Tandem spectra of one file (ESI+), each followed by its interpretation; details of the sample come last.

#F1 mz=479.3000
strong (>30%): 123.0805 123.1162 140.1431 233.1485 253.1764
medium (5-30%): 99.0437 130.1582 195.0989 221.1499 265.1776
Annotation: By mass alone: 140.1431 C9H18N+, 130.1582 C8H20N+, 123.1162 C9H15+, 123.0805 C8H11O+. Eluted at 5.2 min.

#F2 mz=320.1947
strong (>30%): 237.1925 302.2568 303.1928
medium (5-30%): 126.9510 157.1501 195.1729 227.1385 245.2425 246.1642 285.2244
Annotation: No confident match or formula. Eluted at 5.3 min.

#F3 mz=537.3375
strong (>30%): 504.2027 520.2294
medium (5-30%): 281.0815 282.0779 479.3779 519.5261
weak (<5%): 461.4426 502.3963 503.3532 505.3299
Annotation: Reads as siloxane background ion. A better scan would help confirm this. Eluted at 6.1 min.

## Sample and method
Organism: Homo sapiens
MS platform: LTQ Orbitrap Velos
Study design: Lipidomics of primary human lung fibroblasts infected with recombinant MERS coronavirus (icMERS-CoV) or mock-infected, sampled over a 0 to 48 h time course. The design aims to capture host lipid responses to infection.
Run details: time: 48 h; method: lipidomics LC-MS/MS, HSST3 column, positive mode; treatment: icMERS-CoV infection; material: primary lung fibroblasts
Study: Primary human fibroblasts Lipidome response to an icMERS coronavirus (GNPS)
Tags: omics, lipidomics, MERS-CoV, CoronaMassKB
